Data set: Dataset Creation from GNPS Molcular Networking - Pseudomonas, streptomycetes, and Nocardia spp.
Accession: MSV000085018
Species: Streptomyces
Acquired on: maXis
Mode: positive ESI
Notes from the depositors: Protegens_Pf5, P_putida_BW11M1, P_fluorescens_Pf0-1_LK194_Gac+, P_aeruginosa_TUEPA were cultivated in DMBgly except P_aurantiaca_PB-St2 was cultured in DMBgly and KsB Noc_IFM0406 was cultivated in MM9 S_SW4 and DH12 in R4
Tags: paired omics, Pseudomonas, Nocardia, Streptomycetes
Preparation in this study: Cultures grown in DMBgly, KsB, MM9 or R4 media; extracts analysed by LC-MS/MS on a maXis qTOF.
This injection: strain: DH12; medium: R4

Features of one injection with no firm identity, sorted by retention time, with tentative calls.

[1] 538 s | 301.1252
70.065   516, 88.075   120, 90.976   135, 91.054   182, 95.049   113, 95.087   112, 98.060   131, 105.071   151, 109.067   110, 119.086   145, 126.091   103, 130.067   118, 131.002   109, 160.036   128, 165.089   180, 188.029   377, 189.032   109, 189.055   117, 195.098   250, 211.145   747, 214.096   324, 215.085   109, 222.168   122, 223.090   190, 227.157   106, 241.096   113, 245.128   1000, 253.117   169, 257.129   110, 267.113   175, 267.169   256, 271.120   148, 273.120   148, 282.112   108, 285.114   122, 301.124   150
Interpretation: By mass alone: 98.060 C5H8NO+, 95.049 C6H7O+, 91.054 C7H7+, 88.075 C4H10NO+, 70.065 C4H8N+.

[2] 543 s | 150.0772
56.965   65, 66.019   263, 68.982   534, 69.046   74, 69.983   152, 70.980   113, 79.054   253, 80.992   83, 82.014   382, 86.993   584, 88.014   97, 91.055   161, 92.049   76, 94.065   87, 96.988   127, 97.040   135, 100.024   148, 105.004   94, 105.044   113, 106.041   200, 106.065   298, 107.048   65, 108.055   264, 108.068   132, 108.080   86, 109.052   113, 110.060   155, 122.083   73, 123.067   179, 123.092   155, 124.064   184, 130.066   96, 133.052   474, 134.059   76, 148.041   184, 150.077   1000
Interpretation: Ion formula probably C6H8N5+. Possibly formed in the source.

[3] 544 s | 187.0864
55.934   10, 56.965   16, 69.069   8, 70.065   16, 73.028   6, 81.070   6, 82.066   8 = C5H8N+, 84.960   15, 86.096   6, 91.055   10 = C7H7+, 97.968   7, 98.060   6 = C5H8NO+, 105.044   6, 108.044   6 = C6H6NO+, 113.030   8, 117.070   11 = C9H9+, 118.065   20 = C8H8N+, 118.943   13, 122.084   11, 122.098   6, 126.038   8, 130.065   135 = C9H8N+, 140.107   9, 143.073   6, 144.048   39, 144.081   92 = C10H10N+, 145.079   7, 160.078   7, 165.138   15, 181.064   6, 185.071   9, 187.087   1000 = precursor
Interpretation: C11H11N2O+; most likely C11H10N2O as [M+H]+. No structure assigned.

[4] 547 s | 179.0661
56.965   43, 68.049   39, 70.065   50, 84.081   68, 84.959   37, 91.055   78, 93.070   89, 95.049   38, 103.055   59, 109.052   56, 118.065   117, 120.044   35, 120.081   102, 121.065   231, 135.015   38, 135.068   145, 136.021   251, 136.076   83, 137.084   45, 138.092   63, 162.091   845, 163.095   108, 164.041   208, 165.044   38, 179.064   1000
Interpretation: By mass alone: 103.055 C8H7+, 93.070 C7H9+.

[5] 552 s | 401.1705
105.070   48 = C8H9+, 114.055   267 = C5H8NO2+, 124.076   42 = C7H10NO+, 129.071   42 = C10H9+, 133.065   62 = C9H9O+, 147.081   71 = C10H11O+, 152.071   492 = C8H10NO2+, 157.065   46 = C11H9O+, 175.075   131 = C11H11O2+, 178.089   62, 180.066   1000 = C9H10NO3+, 181.069   82, 188.070   108 = C11H10NO2+, 190.087   149 = C11H12NO2+, 192.102   107 = C11H14NO2+, 204.103   189 = C12H14NO2+, 205.107   55, 216.102   41 = C13H14NO2+, 224.108   171 = C15H14NO+, 228.102   316 = C14H14NO2+, 229.106   56, 242.118   487 = C15H16NO2+, 243.121   69, 244.094   86, 246.113   71 = C14H16NO3+, 252.102   118 = C16H14NO2+, 270.113   281 = C16H16NO3+, 288.123   83 = C16H18NO4+
Interpretation: C21H25N2O6+; most likely C21H24N2O6 as [M+H]+. No structure assigned.

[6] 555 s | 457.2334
109.029   115 = C6H5O2+, 110.060   291 = C6H8NO+, 114.055   458 = C5H8NO2+, 121.028   95 = C7H5O2+, 133.101   52 = C10H13+, 152.071   46 = C8H10NO2+, 157.102   44 = C12H13+, 159.081   118 = C11H11O+, 161.097   43 = C11H13O+, 171.117   116 = C13H15+, 175.076   91 = C11H11O2+, 175.112   111 = C12H15O+, 180.066   198 = C9H10NO3+, 189.128   327 = C13H17O+, 192.066   77 = C10H10NO3+, 196.061   141 = C9H10NO4+, 199.112   733 = C14H15O+, 200.115   93, 204.066   86 = C11H10NO3+, 217.123   1000 = C14H17O2+, 218.126   169, 222.077   139 = C11H12NO4+, 284.164   42 = C18H22NO2+, 294.149   71 = C19H20NO2+, 312.160   115 = C19H22NO3+
Interpretation: Ion formula probably C25H33N2O6+.

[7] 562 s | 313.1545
70.065   119 = C4H8N+, 200.095   522 = C12H12N2O+•, 201.102   1000 = C12H13N2O+, 202.087   281 = C12H12NO2+, 202.106   128, 285.160   67 = C17H21N2O2+
Interpretation: C18H21N2O3+; most likely C18H20N2O3 as [M+H]+. No structure assigned.

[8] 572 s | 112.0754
56.965   57, 65.039   227 = C5H5+, 66.043   46, 67.042   389, 67.054   561 = C5H7+, 68.049   97 = C4H6N+, 68.982   115, 69.033   48 = C4H5O+, 69.069   258 = C5H9+, 69.983   78, 70.065   196 = C4H8N+, 71.050   48 = C4H7O+, 72.937   44, 73.047   73, 77.038   69 = C6H5+, 80.051   112, 81.058   102, 82.014   73, 82.066   361 = C5H8N+, 83.037   151, 83.049   104 = C5H7O+, 83.071   80, 84.081   279 = C5H10N+, 89.993   51, 90.948   82, 92.050   103, 94.065   312 = C6H8N+, 95.037   59, 95.050   312 = C6H7O+, 99.948   167, 105.044   94, 110.060   1000, 112.075   411 = precursor
Interpretation: The ion is C6H10NO+.

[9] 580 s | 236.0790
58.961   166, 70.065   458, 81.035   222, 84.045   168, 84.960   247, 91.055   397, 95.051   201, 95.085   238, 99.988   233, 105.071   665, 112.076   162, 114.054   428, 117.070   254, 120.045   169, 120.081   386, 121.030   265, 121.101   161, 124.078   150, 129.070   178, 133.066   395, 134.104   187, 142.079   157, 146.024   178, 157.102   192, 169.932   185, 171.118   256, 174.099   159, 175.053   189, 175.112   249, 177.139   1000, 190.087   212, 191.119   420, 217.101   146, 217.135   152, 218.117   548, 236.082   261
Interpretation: The ion is C12H11N3NaO+. This ion alone may not settle the call. Much of the strong signal is not assigned to this ion.

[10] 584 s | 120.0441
65.039   874 = C5H5+, 66.042   60, 92.050   1000 = C6H6N+, 93.053   59, 103.055   71, 120.045   145 = precursor
Interpretation: Likely 2-Aminobenzoic acid, Nc1ccccc1C(=O)O or a close isomer (C7H7NO2, [M+H-H2O]+).
Possible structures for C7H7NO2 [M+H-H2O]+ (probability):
- 2-Aminobenzoic acid, Nc1ccccc1C(=O)O 47%
- none of these 53%

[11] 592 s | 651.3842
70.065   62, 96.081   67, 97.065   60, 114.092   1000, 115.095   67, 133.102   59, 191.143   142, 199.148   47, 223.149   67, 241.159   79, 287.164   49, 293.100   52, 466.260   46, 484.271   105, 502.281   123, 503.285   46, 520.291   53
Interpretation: By mass alone: 133.102 C10H13+, 114.092 C6H12NO+, 97.065 C6H9O+, 96.081 C6H10N+, 70.065 C4H8N+.

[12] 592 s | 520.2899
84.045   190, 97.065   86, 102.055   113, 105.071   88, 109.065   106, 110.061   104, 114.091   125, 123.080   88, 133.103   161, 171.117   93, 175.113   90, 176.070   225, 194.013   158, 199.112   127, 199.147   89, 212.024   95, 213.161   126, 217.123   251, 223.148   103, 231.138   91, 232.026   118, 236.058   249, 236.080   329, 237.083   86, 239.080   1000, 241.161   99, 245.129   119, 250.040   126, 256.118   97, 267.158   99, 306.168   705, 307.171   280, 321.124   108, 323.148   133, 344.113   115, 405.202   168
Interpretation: By mass alone: 171.117 C13H15+, 110.061 C6H8NO+, 109.065 C7H9O+, 102.055 C4H8NO2+, 97.065 C6H9O+, 84.045 C4H6NO+.

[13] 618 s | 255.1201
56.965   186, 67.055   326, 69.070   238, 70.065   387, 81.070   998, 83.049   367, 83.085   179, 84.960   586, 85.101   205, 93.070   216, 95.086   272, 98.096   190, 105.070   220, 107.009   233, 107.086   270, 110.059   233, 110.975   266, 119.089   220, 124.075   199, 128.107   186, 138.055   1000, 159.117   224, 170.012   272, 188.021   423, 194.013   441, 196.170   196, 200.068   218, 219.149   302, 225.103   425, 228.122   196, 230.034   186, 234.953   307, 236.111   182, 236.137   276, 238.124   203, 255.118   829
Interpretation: By mass alone: 105.070 C8H9+, 98.096 C6H12N+, 95.086 C7H11+, 93.070 C7H9+, 85.101 C6H13+, 81.070 C6H9+, 70.065 C4H8N+, 69.070 C5H9+, 67.055 C5H7+.

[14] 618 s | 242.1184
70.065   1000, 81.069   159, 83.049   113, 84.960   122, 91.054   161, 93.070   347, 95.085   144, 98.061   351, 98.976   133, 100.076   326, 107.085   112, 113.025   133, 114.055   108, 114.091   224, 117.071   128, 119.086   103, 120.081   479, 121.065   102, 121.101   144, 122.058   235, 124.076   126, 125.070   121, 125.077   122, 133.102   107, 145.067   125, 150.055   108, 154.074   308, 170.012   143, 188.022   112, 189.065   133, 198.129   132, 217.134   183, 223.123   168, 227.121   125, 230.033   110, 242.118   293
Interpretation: Losses from the precursor: CO2 to 198.129. By mass alone: 133.102 C10H13+, 121.101 C9H13+, 121.065 C8H9O+, 120.081 C8H10N+, 119.086 C9H11+, 117.071 C9H9+, 93.070 C7H9+, 91.054 C7H7+, 83.049 C5H7O+, 70.065 C4H8N+.

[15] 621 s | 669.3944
70.065   47 = C4H8N+, 96.081   51 = C6H10N+, 97.065   59 = C6H9O+, 107.086   81 = C8H11+, 109.065   52 = C7H9O+, 114.092   1000 = C6H12NO+, 115.095   65, 133.102   90 = C10H13+, 151.112   48 = C10H15O+, 191.144   154 = C13H19O+, 199.148   51 = C15H19+, 209.133   41 = C16H17+, 223.148   82 = C17H19+, 227.143   46 = C16H19O+, 241.160   77 = C17H21O+, 256.118   54 = C12H18NO5+, 337.217   40 = C23H29O2+, 365.212   42 = C24H29O3+, 466.260   48, 484.270   121, 502.282   128, 520.292   70 = C28H42NO8+
Interpretation: Ion formula probably C34H57N2O11+.

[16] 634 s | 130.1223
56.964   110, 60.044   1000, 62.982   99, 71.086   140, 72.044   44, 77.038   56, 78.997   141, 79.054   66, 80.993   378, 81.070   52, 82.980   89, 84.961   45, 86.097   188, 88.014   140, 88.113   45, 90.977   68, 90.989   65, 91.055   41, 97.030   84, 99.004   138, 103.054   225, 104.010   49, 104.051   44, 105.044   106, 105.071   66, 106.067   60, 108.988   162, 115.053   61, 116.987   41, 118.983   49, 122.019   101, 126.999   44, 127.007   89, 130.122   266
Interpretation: C7H16NO+; most likely C7H15NO as [M+H]+. No structure assigned.
